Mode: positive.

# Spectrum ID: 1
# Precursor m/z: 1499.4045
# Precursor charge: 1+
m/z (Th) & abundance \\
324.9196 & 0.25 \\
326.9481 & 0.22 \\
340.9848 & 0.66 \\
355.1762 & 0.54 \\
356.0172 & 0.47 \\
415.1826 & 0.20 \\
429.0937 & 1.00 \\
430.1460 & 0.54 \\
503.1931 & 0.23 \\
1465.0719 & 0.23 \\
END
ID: Reads as siloxane background ion. A better scan would help confirm this. (p = 0.93). Retention 26.7 min.

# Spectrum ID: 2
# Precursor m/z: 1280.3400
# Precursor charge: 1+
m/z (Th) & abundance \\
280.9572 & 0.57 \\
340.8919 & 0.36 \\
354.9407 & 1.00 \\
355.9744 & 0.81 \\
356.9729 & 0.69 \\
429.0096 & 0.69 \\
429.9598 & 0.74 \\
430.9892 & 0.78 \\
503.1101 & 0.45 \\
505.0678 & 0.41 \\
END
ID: Reads as siloxane background ion. A better scan would help confirm this. (p = 0.93). Retention 25.9 min.

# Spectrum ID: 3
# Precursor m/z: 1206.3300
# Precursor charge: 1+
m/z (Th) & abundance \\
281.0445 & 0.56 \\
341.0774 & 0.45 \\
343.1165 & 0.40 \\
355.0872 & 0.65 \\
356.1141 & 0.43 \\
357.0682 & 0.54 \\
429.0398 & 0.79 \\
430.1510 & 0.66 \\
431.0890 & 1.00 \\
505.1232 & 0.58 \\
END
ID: Reads as siloxane background ion. A better scan would help confirm this. (p = 0.92). Retention 25.6 min.

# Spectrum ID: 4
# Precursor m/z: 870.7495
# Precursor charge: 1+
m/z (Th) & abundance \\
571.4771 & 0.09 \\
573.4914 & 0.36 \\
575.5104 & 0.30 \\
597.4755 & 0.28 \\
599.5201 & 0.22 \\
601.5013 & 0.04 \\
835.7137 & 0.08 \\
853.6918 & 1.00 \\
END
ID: Composition C55H100NO6+; not identified further. Retention 26.7 min.

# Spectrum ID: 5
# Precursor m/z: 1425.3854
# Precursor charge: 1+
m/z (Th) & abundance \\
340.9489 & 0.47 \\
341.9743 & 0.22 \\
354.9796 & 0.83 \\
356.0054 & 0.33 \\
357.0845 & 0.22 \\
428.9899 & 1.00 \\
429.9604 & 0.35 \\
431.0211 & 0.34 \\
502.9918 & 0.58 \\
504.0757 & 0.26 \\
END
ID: Reads as siloxane background ion. A better scan would help confirm this. (p = 0.93). Retention 26.4 min.

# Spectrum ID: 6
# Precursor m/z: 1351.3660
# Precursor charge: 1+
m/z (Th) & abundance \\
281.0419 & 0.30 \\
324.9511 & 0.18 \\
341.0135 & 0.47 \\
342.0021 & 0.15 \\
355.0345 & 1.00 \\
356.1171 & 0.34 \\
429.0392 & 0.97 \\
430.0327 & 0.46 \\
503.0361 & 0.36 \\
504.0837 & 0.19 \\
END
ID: Reads as siloxane background ion. A better scan would help confirm this. (p = 0.93). Retention 26.2 min.

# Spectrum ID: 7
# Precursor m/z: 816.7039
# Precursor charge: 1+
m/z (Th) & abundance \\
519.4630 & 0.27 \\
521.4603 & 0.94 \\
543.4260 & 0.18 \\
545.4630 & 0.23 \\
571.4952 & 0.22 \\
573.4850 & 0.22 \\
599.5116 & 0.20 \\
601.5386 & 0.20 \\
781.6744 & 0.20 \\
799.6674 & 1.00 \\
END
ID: Composition C51H94NO6+; not identified further. Retention 26.1 min.

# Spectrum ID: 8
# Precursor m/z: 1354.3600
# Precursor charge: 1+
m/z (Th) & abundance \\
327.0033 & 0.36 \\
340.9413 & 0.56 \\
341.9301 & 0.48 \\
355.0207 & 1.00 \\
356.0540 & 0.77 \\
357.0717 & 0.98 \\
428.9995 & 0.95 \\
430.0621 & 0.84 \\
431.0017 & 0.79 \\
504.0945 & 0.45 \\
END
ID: Reads as siloxane background ion. A better scan would help confirm this. (p = 0.93). Retention 26.2 min.

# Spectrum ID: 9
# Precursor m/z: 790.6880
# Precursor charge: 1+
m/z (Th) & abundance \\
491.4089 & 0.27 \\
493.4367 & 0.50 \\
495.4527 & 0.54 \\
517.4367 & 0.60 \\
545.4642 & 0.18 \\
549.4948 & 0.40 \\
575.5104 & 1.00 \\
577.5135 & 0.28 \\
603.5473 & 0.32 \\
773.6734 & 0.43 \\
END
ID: Composition C49H92NO6+; not identified further. Retention 26.2 min.

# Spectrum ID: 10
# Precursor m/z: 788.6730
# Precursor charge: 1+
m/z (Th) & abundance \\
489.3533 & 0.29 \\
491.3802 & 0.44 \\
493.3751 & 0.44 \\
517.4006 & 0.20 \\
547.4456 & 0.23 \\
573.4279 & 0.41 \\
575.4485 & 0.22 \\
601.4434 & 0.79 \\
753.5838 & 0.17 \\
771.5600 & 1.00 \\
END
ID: Best ion formula, uncertain: C49H90NO6+. Some main peaks are unassigned, so the spectrum may be mixed. Retention 25.5 min.

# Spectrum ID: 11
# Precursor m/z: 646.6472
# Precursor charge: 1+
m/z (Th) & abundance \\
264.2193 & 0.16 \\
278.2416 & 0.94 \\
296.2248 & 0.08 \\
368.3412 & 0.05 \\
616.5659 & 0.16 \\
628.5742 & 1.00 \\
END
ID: Composition C43H84NO2+; not identified further. A better scan would help confirm this. Some main peaks are unassigned, so the spectrum may be mixed. Retention 25.3 min.

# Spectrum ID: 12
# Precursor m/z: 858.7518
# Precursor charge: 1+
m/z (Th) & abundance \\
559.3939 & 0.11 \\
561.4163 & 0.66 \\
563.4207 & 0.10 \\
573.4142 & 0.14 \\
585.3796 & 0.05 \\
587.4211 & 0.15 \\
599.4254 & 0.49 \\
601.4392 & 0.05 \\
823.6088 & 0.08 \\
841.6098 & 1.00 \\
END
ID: Composition C54H100NO6+; not identified further. A better scan would help confirm this. Some main peaks are unassigned, so the spectrum may be mixed. Retention 26.8 min.

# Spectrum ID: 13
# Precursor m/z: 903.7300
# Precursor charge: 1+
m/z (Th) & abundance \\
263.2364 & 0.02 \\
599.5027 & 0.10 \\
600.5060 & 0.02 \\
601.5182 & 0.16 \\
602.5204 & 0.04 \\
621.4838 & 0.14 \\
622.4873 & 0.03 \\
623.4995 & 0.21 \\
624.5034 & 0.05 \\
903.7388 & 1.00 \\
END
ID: Best ion formula, uncertain: C57H98NaO6+. Retention 27.1 min.

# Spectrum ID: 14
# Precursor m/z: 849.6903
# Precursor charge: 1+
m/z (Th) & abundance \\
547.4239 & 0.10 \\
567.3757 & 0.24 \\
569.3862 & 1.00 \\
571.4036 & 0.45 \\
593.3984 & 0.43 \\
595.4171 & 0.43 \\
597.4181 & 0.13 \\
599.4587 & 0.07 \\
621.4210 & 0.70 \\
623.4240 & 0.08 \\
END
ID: Composition C53H94NaO6+; not identified further. A better scan would help confirm this. Retention 26.6 min.

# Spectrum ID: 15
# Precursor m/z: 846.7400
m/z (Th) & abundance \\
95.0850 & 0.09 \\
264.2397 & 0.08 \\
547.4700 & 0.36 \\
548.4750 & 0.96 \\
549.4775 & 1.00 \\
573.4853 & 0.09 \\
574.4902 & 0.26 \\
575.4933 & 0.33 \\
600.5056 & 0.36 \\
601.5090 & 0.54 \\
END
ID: Best ion formula, uncertain: C53H98NO6+. What was isolated is the M+2 isotope of that ion. Retention 26.5 min.

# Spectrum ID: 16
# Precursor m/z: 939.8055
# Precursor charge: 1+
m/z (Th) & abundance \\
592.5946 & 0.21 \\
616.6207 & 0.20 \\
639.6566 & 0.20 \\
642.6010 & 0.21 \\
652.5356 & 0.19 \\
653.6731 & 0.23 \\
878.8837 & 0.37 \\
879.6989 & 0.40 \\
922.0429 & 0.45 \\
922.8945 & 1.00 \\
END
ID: Composition C59H107N2O6+; not identified further. Another ion of the same compound would help confirm this. Retention 27.1 min.

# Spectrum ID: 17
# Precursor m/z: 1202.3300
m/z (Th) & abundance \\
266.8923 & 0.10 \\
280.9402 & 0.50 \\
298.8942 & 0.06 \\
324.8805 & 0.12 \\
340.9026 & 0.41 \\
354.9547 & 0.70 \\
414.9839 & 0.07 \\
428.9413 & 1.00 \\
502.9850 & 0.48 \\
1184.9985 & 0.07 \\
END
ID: Reads as siloxane background ion. A better scan would help confirm this. (p = 0.93). Retention 25.6 min.

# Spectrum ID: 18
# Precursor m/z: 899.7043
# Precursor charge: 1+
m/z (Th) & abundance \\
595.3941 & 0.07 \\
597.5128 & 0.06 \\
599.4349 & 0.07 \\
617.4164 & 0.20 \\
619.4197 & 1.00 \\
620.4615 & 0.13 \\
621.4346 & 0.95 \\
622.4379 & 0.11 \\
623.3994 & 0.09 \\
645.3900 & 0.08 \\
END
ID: Best ion formula, uncertain: C57H96NaO6+. Another ion of the same compound would help confirm this. Retention 26.3 min.

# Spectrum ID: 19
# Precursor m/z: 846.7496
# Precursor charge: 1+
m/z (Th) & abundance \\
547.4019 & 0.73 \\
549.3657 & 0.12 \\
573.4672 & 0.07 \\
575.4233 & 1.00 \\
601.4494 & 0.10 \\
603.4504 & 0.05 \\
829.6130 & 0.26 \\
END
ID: Best ion formula, uncertain: C53H100NO6+. A better scan would help confirm this. Some main peaks are unassigned, so the spectrum may be mixed. Retention 26.9 min.

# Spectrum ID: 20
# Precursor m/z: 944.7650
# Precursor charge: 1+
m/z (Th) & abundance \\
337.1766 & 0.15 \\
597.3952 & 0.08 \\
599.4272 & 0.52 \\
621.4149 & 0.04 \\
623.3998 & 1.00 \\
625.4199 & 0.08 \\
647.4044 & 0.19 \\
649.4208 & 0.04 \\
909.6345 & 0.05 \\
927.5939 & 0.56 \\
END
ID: Best ion formula, uncertain: C61H102NO6+. Some main peaks are unassigned, so the spectrum may be mixed. Retention 26.3 min.

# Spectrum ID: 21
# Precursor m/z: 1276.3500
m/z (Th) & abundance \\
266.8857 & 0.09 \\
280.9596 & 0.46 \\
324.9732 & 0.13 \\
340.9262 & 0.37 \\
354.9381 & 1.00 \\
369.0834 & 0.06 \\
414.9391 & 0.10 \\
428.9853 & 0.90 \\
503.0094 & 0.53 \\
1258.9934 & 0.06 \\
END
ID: Reads as siloxane background ion. A better scan would help confirm this. (p = 0.93). Retention 25.9 min.

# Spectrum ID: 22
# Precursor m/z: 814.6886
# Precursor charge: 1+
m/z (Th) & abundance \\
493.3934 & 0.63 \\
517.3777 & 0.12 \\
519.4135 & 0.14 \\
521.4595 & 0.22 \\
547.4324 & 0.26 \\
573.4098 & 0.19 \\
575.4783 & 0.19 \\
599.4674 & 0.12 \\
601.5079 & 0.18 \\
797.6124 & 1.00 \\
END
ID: Best ion formula, uncertain: C51H92NO6+. Retention 25.7 min.

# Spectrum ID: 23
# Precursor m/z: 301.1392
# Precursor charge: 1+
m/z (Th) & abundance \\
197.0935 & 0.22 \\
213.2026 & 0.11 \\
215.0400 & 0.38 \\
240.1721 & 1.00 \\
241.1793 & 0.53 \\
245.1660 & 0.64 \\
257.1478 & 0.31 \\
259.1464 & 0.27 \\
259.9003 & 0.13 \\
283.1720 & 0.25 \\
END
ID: Best ion formula, uncertain: C16H22NaO4+. A better scan would help confirm this. Retention 25.7 min.

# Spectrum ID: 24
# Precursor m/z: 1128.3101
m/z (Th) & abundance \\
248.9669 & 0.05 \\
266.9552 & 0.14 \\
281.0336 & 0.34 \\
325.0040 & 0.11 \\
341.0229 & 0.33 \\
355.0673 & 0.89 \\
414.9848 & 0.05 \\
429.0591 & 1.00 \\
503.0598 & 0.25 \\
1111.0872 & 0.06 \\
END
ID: Reads as siloxane background ion. A better scan would help confirm this. (p = 0.93). Retention 25.4 min.

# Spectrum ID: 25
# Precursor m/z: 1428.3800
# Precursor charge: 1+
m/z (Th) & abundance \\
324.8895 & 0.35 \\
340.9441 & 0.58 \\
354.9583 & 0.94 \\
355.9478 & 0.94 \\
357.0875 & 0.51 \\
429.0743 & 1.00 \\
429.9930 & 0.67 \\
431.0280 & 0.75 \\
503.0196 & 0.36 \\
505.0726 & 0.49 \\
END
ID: Reads as siloxane background ion. A better scan would help confirm this. (p = 0.93). Retention 26.5 min.

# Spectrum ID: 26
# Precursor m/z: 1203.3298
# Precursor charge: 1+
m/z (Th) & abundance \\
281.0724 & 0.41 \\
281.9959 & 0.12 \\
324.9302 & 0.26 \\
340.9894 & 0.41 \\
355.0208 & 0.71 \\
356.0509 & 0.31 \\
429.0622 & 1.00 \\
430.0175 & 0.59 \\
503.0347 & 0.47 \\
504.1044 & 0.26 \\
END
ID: Reads as siloxane background ion. A better scan would help confirm this. (p = 0.93). Retention 25.7 min.

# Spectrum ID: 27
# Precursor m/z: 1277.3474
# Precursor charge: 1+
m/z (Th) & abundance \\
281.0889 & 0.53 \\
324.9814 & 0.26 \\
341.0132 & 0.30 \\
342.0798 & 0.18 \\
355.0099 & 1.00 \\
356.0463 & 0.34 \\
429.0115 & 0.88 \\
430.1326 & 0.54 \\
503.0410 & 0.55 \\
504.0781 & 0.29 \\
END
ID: Reads as siloxane background ion. A better scan would help confirm this. (p = 0.93). Retention 26.1 min.

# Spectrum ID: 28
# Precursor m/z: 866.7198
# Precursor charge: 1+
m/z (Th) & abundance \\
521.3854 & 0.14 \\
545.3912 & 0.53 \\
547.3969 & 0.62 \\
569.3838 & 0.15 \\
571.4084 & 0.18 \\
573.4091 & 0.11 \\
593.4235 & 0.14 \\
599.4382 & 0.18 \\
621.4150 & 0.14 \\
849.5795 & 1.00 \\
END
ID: Best ion formula, uncertain: C55H96NO6+. Some main peaks are unassigned, so the spectrum may be mixed. Retention 26.0 min.

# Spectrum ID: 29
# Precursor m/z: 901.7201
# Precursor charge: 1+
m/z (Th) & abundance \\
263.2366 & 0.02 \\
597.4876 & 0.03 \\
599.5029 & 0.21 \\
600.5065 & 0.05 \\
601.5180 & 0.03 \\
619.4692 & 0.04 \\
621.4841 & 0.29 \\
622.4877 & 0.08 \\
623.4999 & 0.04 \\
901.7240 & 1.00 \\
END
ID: Best ion formula, uncertain: C57H98NaO6+. Retention 26.6 min.
Assigned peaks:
263.2366: C18H31O+
597.4876: C39H65O4+
599.5029: C39H67O4+
601.5180: C39H69O4+
901.7240: C57H98NaO6+ (precursor)

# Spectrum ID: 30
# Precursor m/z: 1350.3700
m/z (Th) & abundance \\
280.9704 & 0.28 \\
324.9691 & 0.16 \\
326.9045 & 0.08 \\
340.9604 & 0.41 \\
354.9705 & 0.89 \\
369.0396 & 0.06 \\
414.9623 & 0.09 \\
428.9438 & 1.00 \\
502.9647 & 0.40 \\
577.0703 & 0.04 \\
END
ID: Reads as siloxane background ion. A better scan would help confirm this. (p = 0.91). Retention 26.2 min.

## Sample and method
Instrument: LTQ Velos ETD
Sample: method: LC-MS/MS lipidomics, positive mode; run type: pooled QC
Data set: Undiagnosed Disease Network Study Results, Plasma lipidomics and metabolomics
